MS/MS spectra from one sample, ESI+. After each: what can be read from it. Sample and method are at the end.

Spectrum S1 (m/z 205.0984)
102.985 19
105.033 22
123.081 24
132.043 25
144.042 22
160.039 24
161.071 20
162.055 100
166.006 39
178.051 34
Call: Tentative composition C11H13N2O2+. A better scan would help confirm this. Much of the strong signal is not assigned to this ion. Observed at 2.1 min.

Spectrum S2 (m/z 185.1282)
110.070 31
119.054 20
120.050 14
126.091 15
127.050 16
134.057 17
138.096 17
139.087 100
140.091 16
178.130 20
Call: C9H17N2O2+; most likely C9H16N2O2 as [M+H]+. No structure assigned. Much of the strong signal is not assigned to this ion. Observed at 0.6 min.

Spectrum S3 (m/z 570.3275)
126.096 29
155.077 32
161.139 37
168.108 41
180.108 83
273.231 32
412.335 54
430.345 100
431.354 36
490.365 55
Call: Fragments with one fitting formula: 161.139 C6H17N4O+. No confident formula. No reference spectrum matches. Observed at 6.4 min.

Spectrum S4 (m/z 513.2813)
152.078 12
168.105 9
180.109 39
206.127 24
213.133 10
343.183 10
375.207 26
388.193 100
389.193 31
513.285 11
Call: No confident formula. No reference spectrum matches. Observed at 5.5 min.

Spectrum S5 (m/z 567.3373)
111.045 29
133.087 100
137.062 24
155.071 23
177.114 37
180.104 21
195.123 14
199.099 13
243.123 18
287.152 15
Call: Fragments with one fitting formula: 111.045 C6H7O2+. No confident formula. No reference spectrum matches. Observed at 4.7 min.

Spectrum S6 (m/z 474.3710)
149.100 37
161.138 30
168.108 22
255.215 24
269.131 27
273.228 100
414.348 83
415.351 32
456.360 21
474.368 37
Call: Mass differences fit H2O to 456.360, C2H4O2 to 414.348. Fragments with one fitting formula: 161.138 C6H17N4O+. No confident formula. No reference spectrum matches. Observed at 6.7 min.

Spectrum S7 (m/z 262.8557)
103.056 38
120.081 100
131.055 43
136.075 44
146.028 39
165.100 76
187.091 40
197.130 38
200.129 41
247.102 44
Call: No confident formula. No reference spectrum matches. Observed at 0.5 min.

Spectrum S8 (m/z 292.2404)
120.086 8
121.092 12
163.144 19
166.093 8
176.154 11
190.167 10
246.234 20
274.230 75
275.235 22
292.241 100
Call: Mass differences fit H2O to 274.230, CH2O2 to 246.234. No confident formula. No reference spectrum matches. Observed at 5.4 min.

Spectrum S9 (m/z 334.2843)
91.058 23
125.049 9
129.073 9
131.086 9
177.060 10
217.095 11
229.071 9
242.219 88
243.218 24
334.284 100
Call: Fragments with one fitting formula: 131.086 C10H11+. No confident formula. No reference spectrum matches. Observed at 6.2 min.

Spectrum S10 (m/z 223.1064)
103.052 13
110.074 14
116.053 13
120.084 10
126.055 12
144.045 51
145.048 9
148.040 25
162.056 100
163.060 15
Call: Ranked ion formulas (unconfirmed): C11H15N2O3+ (score 0.29, explains 46%). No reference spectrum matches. Observed at 2.3 min.

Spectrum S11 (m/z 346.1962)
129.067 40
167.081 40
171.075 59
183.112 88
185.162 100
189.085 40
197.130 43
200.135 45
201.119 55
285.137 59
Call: Tentative composition C15H28N3O6+. This spectrum alone may not be enough to confirm it. Observed at 0.8 min.

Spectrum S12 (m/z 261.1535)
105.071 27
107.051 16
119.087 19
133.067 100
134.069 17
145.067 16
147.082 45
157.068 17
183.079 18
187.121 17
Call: Ranked ion formulas (unconfirmed): C13H25O3S+ (score 0.19, explains 57%). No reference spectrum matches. Observed at 4.7 min.

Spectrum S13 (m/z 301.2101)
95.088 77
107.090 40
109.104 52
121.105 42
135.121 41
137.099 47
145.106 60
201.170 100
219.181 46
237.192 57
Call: Mass differences fit CH2O2 + H2O to 237.192. No confident formula. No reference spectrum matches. Observed at 6.6 min.

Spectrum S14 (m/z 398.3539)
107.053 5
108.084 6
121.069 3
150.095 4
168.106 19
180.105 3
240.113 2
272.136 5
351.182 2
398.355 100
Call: No confident formula. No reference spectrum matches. Observed at 6.3 min.

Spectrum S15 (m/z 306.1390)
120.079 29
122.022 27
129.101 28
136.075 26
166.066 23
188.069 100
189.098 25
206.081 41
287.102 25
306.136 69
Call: No confident formula. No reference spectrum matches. Observed at 1.9 min.

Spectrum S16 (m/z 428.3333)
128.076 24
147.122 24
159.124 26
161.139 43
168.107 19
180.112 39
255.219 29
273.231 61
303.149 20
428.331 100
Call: Fragments with one fitting formula: 161.139 C6H17N4O+, 147.122 C5H15N4O+. No confident formula. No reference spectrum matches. Observed at 5.6 min.

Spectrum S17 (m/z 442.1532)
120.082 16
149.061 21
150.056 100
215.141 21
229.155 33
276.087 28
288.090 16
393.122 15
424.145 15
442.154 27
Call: Mass differences fit H2O to 424.145. Fragments with one fitting formula: 120.082 C8H10N+. No confident formula. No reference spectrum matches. Observed at 3.3 min.

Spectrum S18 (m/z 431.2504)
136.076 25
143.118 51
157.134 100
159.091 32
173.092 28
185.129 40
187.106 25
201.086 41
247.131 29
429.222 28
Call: Fragments with one fitting formula: 157.134 C8H17N2O+, 143.118 C7H15N2O+. No confident formula. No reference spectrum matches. Observed at 2.9 min.

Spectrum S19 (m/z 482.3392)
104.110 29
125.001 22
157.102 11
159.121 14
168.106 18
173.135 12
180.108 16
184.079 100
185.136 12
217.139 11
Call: No confident formula. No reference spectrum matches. Observed at 6.7 min.

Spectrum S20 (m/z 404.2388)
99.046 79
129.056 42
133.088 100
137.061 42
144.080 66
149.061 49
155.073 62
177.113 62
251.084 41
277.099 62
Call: No confident formula. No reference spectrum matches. Observed at 4.5 min.

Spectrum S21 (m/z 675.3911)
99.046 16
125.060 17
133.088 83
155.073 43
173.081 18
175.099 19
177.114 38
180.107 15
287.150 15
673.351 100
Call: Fragments with one fitting formula: 125.060 C7H9O2+. No confident formula. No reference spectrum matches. Observed at 4.2 min.

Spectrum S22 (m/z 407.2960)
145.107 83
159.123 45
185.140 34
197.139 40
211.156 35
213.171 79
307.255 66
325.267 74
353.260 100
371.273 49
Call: Mass differences fit 2 H2O to 371.273. Fragments with one fitting formula: 145.107 C5H13N4O+. No confident formula. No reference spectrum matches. Observed at 5.6 min.

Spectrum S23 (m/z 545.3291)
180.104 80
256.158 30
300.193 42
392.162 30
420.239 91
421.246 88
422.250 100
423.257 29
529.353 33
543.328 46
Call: Tentative composition C31H46NO7+. The selected precursor is its M+1 isotope peak. Observed at 6.7 min.

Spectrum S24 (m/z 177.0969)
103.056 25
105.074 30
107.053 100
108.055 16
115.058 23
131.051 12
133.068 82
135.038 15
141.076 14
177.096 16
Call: Mass differences fit 2 H2O to 141.076. No confident formula. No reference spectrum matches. Observed at 5.0 min.

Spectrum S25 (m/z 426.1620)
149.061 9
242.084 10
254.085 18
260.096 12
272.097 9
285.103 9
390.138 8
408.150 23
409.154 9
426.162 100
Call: Mass differences fit H2O to 408.150, 2 H2O to 390.138. No confident formula. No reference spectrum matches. Observed at 3.8 min.

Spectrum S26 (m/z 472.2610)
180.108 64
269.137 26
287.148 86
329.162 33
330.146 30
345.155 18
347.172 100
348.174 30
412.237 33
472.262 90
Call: Mass differences fit C2H4O2 to 412.237. No confident formula. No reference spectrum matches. Observed at 5.8 min.

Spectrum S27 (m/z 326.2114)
95.063 9
129.105 9
136.077 10
153.104 26
168.115 100
169.117 10
214.121 49 C14H16NO+
215.121 12
279.175 8 C20H23O+ loss of CH5NO
326.211 12 precursor
Call: Tentative composition C21H28NO2+. Observed at 3.7 min.

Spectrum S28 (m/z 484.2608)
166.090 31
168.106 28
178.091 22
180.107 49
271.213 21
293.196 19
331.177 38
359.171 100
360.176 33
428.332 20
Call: No confident formula. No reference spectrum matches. Observed at 5.9 min.

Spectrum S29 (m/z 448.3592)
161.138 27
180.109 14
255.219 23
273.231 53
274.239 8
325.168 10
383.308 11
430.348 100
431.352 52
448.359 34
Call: Mass differences fit H2O to 430.348. Fragments with one fitting formula: 161.138 C6H17N4O+. No confident formula. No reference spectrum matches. Observed at 5.2 min.

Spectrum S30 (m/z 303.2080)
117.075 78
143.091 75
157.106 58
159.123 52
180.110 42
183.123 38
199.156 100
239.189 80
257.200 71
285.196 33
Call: Mass differences fit H2O to 285.196. No confident formula. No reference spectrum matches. Observed at 5.5 min.

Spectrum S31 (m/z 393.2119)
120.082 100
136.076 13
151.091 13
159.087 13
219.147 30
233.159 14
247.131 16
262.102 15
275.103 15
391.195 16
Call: Fragments with one fitting formula: 136.076 C8H10NO+, 120.082 C8H10N+. No confident formula. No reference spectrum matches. Observed at 1.9 min.

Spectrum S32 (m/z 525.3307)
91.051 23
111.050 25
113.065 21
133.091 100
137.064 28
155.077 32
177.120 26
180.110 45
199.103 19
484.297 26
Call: No confident formula. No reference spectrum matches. Observed at 5.3 min.

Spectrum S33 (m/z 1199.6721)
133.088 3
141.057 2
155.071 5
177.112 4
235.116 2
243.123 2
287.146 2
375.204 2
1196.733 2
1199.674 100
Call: No confident formula. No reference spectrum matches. Observed at 4.8 min.

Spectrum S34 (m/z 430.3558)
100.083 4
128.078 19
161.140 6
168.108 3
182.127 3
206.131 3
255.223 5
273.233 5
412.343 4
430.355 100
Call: Mass differences fit H2O to 412.343. Fragments with one fitting formula: 161.140 C6H17N4O+. No confident formula. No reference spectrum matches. Observed at 5.4 min.

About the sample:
Organisms in the study include: Homo sapiens, Rattus norvegicus
Mass spectrometer: maXis
Preparation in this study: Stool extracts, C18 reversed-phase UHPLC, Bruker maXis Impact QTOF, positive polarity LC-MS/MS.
Sample metadata: method: C18 RP-UHPLC, positive mode, Bruker maXis Impact; material: stool
Data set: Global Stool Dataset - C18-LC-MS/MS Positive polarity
